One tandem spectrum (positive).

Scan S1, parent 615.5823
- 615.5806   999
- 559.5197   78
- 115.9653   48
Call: Reads as inorganic or metal-containing ion. This scan alone may not settle the call. RT = 704 s

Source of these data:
Acquired on: maXis
Method: C18 UHPLC, maXis Q-TOF, positive mode
Run type: blank
Dataset: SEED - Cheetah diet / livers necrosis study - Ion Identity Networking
